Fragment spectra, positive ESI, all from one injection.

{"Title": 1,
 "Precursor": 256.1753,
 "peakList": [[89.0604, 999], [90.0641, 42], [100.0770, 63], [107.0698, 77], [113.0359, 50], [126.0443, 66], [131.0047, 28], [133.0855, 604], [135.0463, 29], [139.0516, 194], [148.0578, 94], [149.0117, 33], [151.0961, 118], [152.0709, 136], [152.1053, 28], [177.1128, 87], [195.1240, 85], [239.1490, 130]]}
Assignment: [M+NH4]+ of C10H22O6, probably pentaethylene glycol, OCCOCCOCCOCCOCCO. It comes off at 0.9 min.
Peak formulas, by exact mass: 239.1490 C10H23O6+ | 195.1240 C8H19O5+ (piece *OCCOCCOCCOCCO) | 151.0961 C6H15O4+ (piece *OCCOCCOCCO) | 107.0698 C4H11O3+ (piece *OCCOCCO) | 89.0604 C4H9O2+ (piece *CCOCCO)
Candidates for C10H22O6 [M+NH4]+, with the chance of each: pentaethylene glycol, OCCOCCOCCOCCOCCO, p=87% | none of these, p=13%

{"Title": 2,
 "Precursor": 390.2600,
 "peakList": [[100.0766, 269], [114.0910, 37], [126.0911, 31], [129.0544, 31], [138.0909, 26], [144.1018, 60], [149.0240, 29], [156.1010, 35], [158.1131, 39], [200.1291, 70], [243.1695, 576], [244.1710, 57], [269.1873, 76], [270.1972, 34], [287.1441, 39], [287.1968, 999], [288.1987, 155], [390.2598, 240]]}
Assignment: Candidate ion formulas, none certain: C18H36N3O6+, score 0.62. The first would be C18H35N3O6 as [M+H]+. Under C18H36N3O6+: main product ions: 287.1968 C14H27N2O4+, 269.1873 C14H25N2O3+, 243.1695 C12H23N2O3+, 200.1291 C10H18NO3+, 144.1018 C7H14NO2+, 100.0766 C5H10NO+. It comes off at 1.2 min.

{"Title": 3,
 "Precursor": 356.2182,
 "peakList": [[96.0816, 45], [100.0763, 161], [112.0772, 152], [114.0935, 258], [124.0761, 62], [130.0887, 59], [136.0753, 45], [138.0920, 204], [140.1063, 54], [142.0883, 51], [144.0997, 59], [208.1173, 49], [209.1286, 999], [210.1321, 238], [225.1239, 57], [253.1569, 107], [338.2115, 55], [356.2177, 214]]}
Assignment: Tentative composition C17H30N3O5+. It comes off at 2.9 min.
Peak formulas, by exact mass: 356.2177 precursor | 253.1569 C13H21N2O3+ | 225.1239 C11H17N2O3+ | 209.1286 C11H17N2O2+ | 208.1173 C8H18NO5+ | 138.0920 C8H12NO+ | 136.0753 C8H10NO+ | 124.0761 C7H10NO+ | 100.0763 C5H10NO+ | 96.0816 C6H10N+

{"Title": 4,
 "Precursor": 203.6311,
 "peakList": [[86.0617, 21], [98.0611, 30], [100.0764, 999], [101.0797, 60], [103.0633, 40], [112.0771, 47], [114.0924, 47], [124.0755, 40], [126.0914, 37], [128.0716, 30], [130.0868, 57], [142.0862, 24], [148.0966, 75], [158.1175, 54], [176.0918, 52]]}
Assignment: Unassigned. It comes off at 0.4 min.

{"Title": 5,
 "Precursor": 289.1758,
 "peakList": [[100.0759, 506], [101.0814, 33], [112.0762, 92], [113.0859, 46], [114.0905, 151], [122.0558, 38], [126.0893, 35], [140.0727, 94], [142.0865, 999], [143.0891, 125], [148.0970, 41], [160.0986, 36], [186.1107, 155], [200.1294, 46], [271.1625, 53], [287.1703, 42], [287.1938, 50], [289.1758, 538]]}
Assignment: Candidate ion formulas, none certain: C13H25N2O5+, score 0.78. The first would be C13H24N2O5 as [M+H]+. Under C13H25N2O5+: fragments: 200.1294 C10H18NO3+, 148.0970 C6H14NO3+, 142.0865 C7H12NO2+, 112.0762 C6H10NO+, 100.0759 C5H10NO+. It comes off at 0.5 min.

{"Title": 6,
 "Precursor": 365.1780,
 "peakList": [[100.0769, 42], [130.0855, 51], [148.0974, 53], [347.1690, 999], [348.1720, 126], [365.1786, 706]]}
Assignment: Tentative composition C21H22FN4O+. It comes off at 2.8 min.
Peak formulas, by exact mass: 365.1786 precursor | 347.1690 C21H20FN4+ | 100.0769 C5H10NO+
Candidates for C21H21FN4O [M+H]+, with the chance of each: Cc1ccc(C2C=C(c3ccc(F)cc3)Nc3nc(CCCO)nn32)cc1, p=42% | none of these, p=58%

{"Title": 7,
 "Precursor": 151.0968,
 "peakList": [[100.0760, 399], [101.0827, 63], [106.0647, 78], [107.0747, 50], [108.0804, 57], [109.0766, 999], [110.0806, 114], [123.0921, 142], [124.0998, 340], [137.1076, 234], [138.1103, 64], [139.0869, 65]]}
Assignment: Low-mass fragments fit 123.0921 C7H11N2+, 109.0766 C6H9N2+, 108.0804 C7H10N+. It comes off at 0.4 min.

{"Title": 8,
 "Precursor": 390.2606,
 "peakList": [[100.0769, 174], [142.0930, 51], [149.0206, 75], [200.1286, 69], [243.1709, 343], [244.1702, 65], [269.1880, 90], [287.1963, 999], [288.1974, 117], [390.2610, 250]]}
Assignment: Candidate ion formulas, none certain: C18H36N3O6+, score 0.62. The first would be C18H35N3O6 as [M+H]+. Under C18H36N3O6+: main product ions: 287.1963 C14H27N2O4+, 269.1880 C14H25N2O3+, 244.1702 C16H22NO+, 243.1709 C12H23N2O3+, 200.1286 C10H18NO3+, 149.0206 C3H5N2O5+, 100.0769 C5H10NO+. It comes off at 1.7 min.

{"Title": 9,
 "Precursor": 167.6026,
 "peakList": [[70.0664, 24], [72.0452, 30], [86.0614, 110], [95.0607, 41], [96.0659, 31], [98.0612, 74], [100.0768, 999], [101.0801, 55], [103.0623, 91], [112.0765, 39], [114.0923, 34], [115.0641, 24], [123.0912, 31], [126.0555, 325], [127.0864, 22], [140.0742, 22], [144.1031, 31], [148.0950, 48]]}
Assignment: Unassigned. It comes off at 0.4 min.

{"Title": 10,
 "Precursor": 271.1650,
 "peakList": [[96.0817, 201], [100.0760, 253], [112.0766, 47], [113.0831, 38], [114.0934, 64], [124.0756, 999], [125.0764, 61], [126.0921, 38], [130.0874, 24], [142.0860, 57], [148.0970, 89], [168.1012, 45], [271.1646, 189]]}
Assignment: Candidate ion formulas, none certain: C13H23N2O4+, score 0.53. The first would be C13H22N2O4 as [M+H]+. Under C13H23N2O4+: fragments: 168.1012 C9H14NO2+, 148.0970 C6H14NO3+, 142.0860 C7H12NO2+, 124.0756 C7H10NO+, 112.0766 C6H10NO+, 100.0760 C5H10NO+, 96.0817 C6H10N+. It comes off at 0.7 min.

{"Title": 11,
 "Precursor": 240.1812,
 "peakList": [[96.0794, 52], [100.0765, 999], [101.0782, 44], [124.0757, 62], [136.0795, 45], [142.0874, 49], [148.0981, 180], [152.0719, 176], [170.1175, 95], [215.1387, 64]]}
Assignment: No confident match or formula. It comes off at 0.7 min.

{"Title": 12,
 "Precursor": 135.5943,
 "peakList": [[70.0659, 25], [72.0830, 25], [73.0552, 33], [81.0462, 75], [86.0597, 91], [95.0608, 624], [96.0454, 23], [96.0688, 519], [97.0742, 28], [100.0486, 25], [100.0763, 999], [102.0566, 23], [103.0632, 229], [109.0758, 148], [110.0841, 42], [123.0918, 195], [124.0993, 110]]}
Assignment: Unknown. It comes off at 0.3 min.

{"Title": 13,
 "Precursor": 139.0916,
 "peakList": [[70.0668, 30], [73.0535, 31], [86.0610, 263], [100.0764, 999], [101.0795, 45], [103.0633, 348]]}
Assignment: No annotation. It comes off at 0.3 min.

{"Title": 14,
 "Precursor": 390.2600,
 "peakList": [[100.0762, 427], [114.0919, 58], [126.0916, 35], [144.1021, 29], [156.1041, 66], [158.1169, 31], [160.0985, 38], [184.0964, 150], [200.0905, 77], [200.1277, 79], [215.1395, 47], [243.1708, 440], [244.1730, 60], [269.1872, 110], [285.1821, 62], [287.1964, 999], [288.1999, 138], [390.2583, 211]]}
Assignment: Candidate ion formulas, none certain: C18H36N3O6+, score 0.21. It comes off at 0.6 min.

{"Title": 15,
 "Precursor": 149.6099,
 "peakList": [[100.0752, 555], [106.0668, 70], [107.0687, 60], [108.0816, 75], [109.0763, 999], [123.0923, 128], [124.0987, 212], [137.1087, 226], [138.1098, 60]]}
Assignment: Unassigned. It comes off at 0.5 min.

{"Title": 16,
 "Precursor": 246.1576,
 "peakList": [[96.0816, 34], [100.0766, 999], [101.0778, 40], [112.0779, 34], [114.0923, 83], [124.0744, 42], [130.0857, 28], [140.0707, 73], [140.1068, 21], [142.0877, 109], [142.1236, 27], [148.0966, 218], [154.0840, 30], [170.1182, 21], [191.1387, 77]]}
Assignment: Low-mass fragments fit 114.0923 C6H12NO+, 100.0766 C5H10NO+. It comes off at 0.4 min.

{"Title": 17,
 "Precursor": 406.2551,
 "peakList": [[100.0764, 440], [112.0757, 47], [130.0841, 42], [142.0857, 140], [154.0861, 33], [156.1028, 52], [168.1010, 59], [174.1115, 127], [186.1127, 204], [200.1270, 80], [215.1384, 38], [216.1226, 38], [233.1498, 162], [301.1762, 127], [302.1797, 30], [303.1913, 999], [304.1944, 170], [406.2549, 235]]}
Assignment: Low-mass fragments fit 156.1028 C8H14NO2+, 100.0764 C5H10NO+. Candidate ion formulas, none certain: C18H36N3O7+, score 0.18. It comes off at 0.4 min.

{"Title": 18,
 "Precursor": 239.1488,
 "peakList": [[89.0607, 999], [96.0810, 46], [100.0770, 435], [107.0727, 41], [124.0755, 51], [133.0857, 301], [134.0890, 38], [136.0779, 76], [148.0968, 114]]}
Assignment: Tentatively pentaethylene glycol, OCCOCCOCCOCCOCCO (C10H22O6, [M+H]+). Another ion of the same compound would help confirm this. It comes off at 0.9 min.
Peak formulas, by exact mass: 89.0607 C4H9O2+

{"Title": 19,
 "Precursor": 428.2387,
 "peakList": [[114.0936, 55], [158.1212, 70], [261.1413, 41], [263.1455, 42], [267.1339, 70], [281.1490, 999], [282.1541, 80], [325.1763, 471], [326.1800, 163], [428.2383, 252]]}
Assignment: Candidate ion formulas, none certain: C22H39NO3PS+, score 0.49. It comes off at 0.9 min.

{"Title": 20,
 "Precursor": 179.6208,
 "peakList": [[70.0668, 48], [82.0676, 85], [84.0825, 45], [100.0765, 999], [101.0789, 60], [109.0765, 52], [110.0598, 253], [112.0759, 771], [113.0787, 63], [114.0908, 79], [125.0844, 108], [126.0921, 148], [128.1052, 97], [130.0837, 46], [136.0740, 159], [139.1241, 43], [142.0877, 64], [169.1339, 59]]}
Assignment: Unassigned. It comes off at 0.4 min.

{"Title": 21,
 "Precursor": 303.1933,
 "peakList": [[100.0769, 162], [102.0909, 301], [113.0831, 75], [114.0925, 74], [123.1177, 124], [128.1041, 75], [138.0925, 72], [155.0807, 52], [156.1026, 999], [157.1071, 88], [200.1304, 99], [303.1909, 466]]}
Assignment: Low-mass fragments fit 138.0925 C8H12NO+, 123.1177 C9H15+, 114.0925 C6H12NO+, 100.0769 C5H10NO+. Candidate ion formulas, none certain: C14H27N2O5+, score 0.09. It comes off at 0.8 min.

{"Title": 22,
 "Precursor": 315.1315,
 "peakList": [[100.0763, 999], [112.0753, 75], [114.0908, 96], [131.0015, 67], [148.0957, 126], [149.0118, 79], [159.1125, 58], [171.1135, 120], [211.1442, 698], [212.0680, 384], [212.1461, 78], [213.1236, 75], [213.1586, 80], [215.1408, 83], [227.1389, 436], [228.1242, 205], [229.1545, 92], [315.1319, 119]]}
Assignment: Ion C12H24KN2O5+, likely [M+K]+ of C12H24N2O5; structure open. Another ion of the same compound would help confirm this. It comes off at 0.3 min.
Peak formulas, by exact mass: 315.1319 precursor | 229.1545 C11H21N2O3+ | 228.1242 C11H18NO4+ | 227.1389 C11H19N2O3+ | 215.1408 C10H19N2O3+ | 213.1236 C10H17N2O3+ | 212.0680 C8H15KNO3+ | 211.1442 C11H19N2O2+ | 171.1135 C8H15N2O2+ | 159.1125 C7H15N2O2+ | 149.0118 C5H6KN2O+ | 131.0015 C5H4KN2+ | 114.0908 C6H12NO+ | 112.0753 C6H10NO+ | 100.0763 C5H10NO+

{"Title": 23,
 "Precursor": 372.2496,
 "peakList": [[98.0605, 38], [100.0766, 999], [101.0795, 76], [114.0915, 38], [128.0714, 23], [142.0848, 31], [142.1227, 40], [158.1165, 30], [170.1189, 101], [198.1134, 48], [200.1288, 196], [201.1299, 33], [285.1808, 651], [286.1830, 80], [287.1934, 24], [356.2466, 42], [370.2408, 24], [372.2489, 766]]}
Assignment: Low-mass fragments fit 170.1189 C9H16NO2+, 100.0766 C5H10NO+. Candidate ion formulas, none certain: C18H34N3O5+, score 0.24. It comes off at 0.7 min.

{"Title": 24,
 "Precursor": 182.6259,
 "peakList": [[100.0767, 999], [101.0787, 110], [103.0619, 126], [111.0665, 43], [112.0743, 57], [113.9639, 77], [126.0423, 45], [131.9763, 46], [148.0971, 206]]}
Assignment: Not annotated. It comes off at 0.5 min.

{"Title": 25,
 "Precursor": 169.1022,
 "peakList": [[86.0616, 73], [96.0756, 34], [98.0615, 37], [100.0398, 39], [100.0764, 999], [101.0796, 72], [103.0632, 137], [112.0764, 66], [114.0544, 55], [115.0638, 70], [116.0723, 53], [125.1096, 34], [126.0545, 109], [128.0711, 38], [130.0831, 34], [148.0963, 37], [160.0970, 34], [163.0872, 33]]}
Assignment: Unassigned. It comes off at 0.3 min.

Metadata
Source given for the study: food metagenome
Instrument: maXis
Study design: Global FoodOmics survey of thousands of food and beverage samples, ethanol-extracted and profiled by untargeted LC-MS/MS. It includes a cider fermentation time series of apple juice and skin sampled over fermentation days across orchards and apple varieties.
Extract: ethanol-water
Method: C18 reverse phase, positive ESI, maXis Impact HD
Data set: GFOP - Food - Plate1-26;28
